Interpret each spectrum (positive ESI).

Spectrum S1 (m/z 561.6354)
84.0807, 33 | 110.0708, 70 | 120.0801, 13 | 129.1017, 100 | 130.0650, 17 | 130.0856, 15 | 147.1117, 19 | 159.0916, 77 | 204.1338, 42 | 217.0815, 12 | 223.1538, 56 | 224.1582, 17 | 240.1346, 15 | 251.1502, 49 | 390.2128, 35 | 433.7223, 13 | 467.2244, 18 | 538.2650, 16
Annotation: Low-mass fragments fit 147.1117 C6H15N2O2+, 130.0650 C9H8N+, 120.0801 C8H10N+, 84.0807 C5H10N+. Retention time: 3.3 min.

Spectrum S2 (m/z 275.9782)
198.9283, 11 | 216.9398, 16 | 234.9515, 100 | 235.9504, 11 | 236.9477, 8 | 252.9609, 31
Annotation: Likely inorganic or metal-containing ion. Estimated probability 0.80. Retention time: 3.5 min.

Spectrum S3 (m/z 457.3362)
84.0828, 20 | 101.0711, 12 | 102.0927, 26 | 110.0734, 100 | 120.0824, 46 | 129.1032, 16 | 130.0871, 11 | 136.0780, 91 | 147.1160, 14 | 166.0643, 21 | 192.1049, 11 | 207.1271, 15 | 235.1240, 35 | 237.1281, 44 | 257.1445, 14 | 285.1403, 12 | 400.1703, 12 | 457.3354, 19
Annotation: Low-mass fragments fit 147.1160 C11H15+, 101.0711 C4H9N2O+. Retention time: 3.2 min.

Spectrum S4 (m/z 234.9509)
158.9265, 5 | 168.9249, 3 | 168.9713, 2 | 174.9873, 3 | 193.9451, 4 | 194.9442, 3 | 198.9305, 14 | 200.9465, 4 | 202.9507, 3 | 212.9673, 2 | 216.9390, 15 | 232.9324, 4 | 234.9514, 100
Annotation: Likely inorganic or metal-containing ion. Estimated probability 0.80. Retention time: 3.3 min.

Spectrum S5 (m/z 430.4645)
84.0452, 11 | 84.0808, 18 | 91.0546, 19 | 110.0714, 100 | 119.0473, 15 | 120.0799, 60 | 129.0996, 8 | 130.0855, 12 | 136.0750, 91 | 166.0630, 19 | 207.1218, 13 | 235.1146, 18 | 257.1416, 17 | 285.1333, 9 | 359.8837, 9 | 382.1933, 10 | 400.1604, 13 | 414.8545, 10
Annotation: Low-mass fragments fit 120.0799 C8H10N+, 91.0546 C7H7+, 84.0808 C5H10N+, 84.0452 C4H6NO+. Retention time: 3.2 min.

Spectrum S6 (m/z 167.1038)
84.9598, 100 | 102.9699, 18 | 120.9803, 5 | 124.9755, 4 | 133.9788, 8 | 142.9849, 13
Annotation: Likely inorganic or metal-containing ion. Estimated probability 0.80. Retention time: 3.6 min.

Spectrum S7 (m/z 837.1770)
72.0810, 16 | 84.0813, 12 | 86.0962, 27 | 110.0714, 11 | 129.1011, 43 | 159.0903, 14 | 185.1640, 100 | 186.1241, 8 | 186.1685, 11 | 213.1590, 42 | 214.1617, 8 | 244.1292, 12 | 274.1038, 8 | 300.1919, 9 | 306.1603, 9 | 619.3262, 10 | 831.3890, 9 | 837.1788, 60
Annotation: Low-mass fragments fit 86.0962 C5H12N+, 84.0813 C5H10N+, 72.0810 C4H10N+. Retention time: 3.4 min.

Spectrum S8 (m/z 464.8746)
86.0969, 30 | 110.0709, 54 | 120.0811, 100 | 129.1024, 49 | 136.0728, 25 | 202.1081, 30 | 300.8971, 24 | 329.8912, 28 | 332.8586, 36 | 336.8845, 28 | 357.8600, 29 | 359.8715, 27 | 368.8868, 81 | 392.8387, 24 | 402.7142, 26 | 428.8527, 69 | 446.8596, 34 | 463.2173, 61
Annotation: Likely inorganic or metal-containing ion. This scan alone may not settle the call. Estimated probability 0.72. Retention time: 3.4 min.

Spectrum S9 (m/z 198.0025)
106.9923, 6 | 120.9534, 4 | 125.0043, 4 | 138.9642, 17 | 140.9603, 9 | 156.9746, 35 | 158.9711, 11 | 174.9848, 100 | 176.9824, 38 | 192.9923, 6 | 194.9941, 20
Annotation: Likely inorganic or metal-containing ion. Estimated probability 0.80. Retention time: 3.3 min.

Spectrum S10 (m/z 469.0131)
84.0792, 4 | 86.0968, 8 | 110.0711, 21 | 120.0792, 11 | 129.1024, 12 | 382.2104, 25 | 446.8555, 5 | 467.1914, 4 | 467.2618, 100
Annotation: Low-mass fragments fit 129.1024 C6H13N2O+, 86.0968 C5H12N+. Retention time: 3.2 min.

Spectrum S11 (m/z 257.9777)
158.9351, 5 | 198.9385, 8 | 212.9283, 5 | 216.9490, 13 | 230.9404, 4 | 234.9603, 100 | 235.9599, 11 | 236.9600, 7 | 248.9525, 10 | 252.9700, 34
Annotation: Likely inorganic or metal-containing ion. Estimated probability 0.80. Retention time: 3.2 min.

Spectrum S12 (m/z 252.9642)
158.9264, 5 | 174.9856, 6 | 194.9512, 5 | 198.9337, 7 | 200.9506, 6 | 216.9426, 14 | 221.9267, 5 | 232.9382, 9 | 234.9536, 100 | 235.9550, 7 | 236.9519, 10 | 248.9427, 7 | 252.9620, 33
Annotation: Likely inorganic or metal-containing ion. Estimated probability 0.80. Retention time: 3.3 min.

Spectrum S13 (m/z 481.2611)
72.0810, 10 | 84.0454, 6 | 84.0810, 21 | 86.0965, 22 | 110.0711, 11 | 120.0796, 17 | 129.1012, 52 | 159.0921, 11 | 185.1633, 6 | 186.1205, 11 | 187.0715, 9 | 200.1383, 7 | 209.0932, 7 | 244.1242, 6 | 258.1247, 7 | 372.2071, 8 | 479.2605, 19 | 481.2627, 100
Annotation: Low-mass fragments fit 86.0965 C5H12N+, 84.0810 C5H10N+, 72.0810 C4H10N+. Retention time: 3.1 min.

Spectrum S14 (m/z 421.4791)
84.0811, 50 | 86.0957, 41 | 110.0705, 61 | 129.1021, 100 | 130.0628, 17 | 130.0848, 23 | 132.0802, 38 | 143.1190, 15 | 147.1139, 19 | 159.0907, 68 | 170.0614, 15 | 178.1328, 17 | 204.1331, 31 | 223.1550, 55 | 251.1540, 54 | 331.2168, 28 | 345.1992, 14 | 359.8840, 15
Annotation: Low-mass fragments fit 159.0907 C10H11N2+, 132.0802 C9H10N+, 110.0705 C5H8N3+, 86.0957 C5H12N+, 84.0811 C5H10N+. Retention time: 3.3 min.

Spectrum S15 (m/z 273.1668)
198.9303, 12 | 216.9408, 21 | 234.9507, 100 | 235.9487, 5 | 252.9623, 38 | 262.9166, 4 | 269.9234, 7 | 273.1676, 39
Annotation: Likely inorganic or metal-containing ion. Estimated probability 0.80. Retention time: 3.3 min.

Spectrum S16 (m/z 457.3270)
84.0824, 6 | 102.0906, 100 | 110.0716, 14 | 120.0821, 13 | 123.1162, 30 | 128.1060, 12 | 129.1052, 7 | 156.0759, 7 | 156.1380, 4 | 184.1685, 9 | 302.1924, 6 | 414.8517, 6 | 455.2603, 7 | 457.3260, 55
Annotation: Fragment formulas: 123.1162 C9H15+, 102.0906 C5H12NO+. Best ion formula, uncertain: C24H45N2O6+. Estimated probability 0.54. Retention time: 3.2 min.
Candidates for C24H44N2O6 [M+H]+, with the chance of each: 0.30 bis[1-(2-hydroxyethyl)-2,2,6,6-tetramethylpiperidin-4-yl], CC1(C)CC(OC(=O)C(=O)OC2CC(C)(C)N(CCO)C(C)(C)C2)CC(C)(C)N1CCO | 0.70 none of these

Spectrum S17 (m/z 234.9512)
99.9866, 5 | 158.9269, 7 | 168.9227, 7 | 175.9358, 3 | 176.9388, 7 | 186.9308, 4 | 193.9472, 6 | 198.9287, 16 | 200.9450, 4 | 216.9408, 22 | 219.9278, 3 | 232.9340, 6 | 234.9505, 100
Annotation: Likely inorganic or metal-containing ion. Estimated probability 0.80. Retention time: 3.7 min.

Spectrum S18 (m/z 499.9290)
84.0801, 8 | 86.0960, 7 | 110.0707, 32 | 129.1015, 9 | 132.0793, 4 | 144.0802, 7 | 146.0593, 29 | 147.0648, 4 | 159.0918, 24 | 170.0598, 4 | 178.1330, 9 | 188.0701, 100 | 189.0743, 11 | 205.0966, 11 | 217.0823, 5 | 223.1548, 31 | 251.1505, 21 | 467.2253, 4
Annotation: Low-mass fragments fit 144.0802 C10H10N+, 86.0960 C5H12N+, 84.0801 C5H10N+. Retention time: 3.5 min.

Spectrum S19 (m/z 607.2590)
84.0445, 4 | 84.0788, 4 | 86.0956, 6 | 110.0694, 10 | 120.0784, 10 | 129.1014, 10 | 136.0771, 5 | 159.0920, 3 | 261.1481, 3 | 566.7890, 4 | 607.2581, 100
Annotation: Best ion formula, uncertain: C30H38F3N4O4S+. This scan alone may not settle the call. Estimated probability 0.54. Retention time: 3.6 min.
Candidates for C30H37F3N4O4S [M+H]+, with the chance of each: 0.10 C=CS(=O)(=O)NCC1CCN(C(=O)c2ccc(C(CC3CCCNC3)C(=O)NCc3ccc(C(F)(F)F)cc3)cc2)C1 | 0.90 none of these

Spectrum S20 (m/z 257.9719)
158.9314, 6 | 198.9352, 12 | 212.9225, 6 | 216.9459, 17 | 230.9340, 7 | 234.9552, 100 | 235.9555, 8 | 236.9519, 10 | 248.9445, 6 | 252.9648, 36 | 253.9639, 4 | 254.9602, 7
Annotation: Likely inorganic or metal-containing ion. Estimated probability 0.80. Retention time: 3.2 min.

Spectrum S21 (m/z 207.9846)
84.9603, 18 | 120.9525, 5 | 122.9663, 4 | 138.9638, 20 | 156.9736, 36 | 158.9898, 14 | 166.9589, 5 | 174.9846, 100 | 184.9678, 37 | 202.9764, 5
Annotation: Likely inorganic or metal-containing ion. Estimated probability 0.80. Retention time: 3.5 min.

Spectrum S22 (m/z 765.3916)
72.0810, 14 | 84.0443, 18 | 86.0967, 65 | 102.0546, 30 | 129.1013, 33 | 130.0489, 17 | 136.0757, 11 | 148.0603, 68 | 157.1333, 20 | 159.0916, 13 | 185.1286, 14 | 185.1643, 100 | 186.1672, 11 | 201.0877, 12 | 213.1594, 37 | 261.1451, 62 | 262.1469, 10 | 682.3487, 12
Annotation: Low-mass fragments fit 136.0757 C8H10NO+, 130.0489 C5H8NO3+, 102.0546 C4H8NO2+, 86.0967 C5H12N+, 84.0443 C4H6NO+, 72.0810 C4H10N+. Retention time: 3.3 min.

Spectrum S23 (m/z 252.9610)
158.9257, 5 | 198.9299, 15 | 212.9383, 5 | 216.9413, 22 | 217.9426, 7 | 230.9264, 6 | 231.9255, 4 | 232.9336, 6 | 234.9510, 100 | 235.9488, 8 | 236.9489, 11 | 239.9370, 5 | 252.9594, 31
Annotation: Likely inorganic or metal-containing ion. Estimated probability 0.80. Retention time: 3.4 min.

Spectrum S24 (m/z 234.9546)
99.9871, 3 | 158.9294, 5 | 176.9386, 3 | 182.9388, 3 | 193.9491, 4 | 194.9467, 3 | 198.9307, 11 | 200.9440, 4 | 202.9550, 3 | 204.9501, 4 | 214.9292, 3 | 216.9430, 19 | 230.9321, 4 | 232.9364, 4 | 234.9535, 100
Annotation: Likely inorganic or metal-containing ion. Estimated probability 0.80. Retention time: 3.3 min.

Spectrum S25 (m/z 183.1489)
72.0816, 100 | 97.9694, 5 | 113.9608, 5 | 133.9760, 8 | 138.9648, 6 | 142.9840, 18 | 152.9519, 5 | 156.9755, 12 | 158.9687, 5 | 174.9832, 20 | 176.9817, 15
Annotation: Best ion formula, uncertain: C10H19N2O+. Estimated probability 0.80. Retention time: 3.6 min.

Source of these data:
Source: Mus musculus
MS platform: impact
Preparation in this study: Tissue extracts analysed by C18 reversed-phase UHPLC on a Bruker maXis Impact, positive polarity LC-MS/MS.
Material: uterus
Treatment: Candida colonization
Method: C18 RP-UHPLC positive maXis Impact
Tags: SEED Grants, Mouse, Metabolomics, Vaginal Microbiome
